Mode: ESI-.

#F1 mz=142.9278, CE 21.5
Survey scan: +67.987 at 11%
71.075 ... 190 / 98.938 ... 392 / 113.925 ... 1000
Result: Reads as inorganic or metal-containing ion. (p = 0.65). Eluted at 553 s.

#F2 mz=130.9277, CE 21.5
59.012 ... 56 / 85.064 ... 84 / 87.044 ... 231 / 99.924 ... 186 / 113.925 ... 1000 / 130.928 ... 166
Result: Reads as inorganic or metal-containing ion. (p = 0.80). Eluted at 558 s.

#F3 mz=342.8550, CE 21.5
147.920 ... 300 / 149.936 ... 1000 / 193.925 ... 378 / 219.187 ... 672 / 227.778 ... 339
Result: Reads as inorganic or metal-containing ion. (p = 0.65). Eluted at 556 s.

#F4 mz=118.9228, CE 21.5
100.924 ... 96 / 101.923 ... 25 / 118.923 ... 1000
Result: Reads as inorganic or metal-containing ion. This scan alone may not settle the call. (p = 0.78) The spectrum may be mixed. Eluted at 554 s.

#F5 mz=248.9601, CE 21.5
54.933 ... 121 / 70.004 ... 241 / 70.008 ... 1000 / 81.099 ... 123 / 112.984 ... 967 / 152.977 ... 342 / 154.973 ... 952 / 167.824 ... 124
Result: Reads as inorganic or metal-containing ion. (p = 0.80). Eluted at 561 s.

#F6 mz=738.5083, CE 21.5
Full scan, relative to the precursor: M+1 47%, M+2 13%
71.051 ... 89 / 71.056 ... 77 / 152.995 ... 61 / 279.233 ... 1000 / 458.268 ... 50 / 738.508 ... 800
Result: Probably PE 36:4, C41H74NO8P, as [M-H]-. This scan alone may not settle the call. (p = 0.75). Eluted at 562 s.
Peaks:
  738.508: C41H73NO8P- precursor
  458.268: C23H41NO6P-
  279.233: C18H31O2-
  152.995: C3H6O5P-

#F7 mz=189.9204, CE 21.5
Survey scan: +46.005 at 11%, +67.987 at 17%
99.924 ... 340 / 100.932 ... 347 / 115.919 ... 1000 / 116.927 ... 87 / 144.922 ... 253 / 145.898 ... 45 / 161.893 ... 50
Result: Reads as inorganic or metal-containing ion. (p = 0.80). Eluted at 560 s.

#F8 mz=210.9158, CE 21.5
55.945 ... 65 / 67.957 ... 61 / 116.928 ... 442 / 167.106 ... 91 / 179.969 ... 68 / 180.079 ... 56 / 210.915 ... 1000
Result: Reads as inorganic or metal-containing ion. (p = 0.65). Eluted at 557 s.

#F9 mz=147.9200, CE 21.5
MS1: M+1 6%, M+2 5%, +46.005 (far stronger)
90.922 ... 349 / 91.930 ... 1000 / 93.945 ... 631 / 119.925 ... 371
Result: Reads as inorganic or metal-containing ion. (p = 0.80). Eluted at 562 s.

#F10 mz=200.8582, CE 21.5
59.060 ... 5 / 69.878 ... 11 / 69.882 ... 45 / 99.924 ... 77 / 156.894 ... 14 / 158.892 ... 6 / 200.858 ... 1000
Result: Reads as inorganic or metal-containing ion. (p = 0.65). Eluted at 555 s.

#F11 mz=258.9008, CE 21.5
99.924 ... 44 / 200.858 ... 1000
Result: Reads as inorganic or metal-containing ion. This scan alone may not settle the call. (p = 0.78). Eluted at 559 s.

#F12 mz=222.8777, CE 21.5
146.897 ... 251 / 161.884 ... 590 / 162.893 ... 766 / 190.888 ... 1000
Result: Reads as inorganic or metal-containing ion. (p = 0.80). Eluted at 556 s.

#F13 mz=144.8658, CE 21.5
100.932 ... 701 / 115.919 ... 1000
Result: Reads as inorganic or metal-containing ion. (p = 0.80) The spectrum may be mixed. Eluted at 556 s.

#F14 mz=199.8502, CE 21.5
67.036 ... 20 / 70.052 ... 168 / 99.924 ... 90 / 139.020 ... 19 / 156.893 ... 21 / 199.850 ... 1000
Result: Reads as inorganic or metal-containing ion. This scan alone may not settle the call. (p = 0.78). Eluted at 557 s.

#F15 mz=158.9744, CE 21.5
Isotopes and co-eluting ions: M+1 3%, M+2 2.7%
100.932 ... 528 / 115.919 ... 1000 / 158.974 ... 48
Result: Reads as inorganic or metal-containing ion. (p = 0.80). Eluted at 562 s.

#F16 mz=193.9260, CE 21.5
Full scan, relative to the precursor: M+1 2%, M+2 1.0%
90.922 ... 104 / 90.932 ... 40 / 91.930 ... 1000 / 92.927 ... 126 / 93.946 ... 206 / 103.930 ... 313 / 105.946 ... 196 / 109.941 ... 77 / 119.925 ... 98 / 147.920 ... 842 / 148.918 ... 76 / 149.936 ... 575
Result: Reads as inorganic or metal-containing ion. (p = 0.80). Eluted at 563 s.

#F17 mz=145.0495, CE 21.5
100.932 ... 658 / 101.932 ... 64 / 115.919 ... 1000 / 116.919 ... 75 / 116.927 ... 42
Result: Reads as inorganic or metal-containing ion. (p = 0.80) The spectrum may be mixed. Eluted at 552 s.

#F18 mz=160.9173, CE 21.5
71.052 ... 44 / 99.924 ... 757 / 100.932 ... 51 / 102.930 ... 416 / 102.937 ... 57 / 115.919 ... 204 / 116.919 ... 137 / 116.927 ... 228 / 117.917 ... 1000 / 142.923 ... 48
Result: Reads as inorganic or metal-containing ion. (p = 0.80) The spectrum may be mixed. Eluted at 552 s.

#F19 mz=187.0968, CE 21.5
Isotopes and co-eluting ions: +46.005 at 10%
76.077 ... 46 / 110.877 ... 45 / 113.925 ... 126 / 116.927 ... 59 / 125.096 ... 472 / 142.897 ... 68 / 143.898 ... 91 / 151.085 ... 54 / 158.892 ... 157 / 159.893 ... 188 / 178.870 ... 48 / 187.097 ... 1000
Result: Reads as inorganic or metal-containing ion. This scan alone may not settle the call. (p = 0.78). Eluted at 556 s.

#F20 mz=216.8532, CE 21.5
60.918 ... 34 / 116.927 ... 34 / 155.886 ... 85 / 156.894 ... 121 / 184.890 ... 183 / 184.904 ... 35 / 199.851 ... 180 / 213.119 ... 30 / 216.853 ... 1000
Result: Reads as inorganic or metal-containing ion. (p = 0.80). Eluted at 554 s.

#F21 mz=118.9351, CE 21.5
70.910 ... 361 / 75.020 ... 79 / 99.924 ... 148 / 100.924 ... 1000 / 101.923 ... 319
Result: Reads as inorganic or metal-containing ion. This scan alone may not settle the call. (p = 0.78) The spectrum may be mixed. Eluted at 555 s.

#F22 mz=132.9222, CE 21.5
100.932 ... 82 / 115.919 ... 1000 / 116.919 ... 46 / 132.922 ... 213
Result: Reads as inorganic or metal-containing ion. This scan alone may not settle the call. (p = 0.78). Eluted at 558 s.

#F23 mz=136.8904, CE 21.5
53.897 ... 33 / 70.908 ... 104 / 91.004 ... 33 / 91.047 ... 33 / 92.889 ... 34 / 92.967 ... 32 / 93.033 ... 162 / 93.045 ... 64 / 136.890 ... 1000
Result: Reads as inorganic or metal-containing ion. This scan alone may not settle the call. (p = 0.78) The spectrum may be mixed. Eluted at 554 s.

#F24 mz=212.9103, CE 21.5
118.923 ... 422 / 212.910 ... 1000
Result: Reads as inorganic or metal-containing ion. (p = 0.80). Eluted at 560 s.

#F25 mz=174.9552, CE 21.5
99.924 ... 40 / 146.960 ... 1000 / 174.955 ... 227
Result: Reads as inorganic or metal-containing ion. This scan alone may not settle the call. (p = 0.78). Eluted at 558 s.

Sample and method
Organism: Solanum lycopersicum
Instrument: Thermo Q Exactive Plus Orbitrap
Strain: Moneymaker
Extract: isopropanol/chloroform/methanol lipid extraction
Treatment: control (no waterlogging)
Method: C30 reversed phase, negative mode
Material: roots
This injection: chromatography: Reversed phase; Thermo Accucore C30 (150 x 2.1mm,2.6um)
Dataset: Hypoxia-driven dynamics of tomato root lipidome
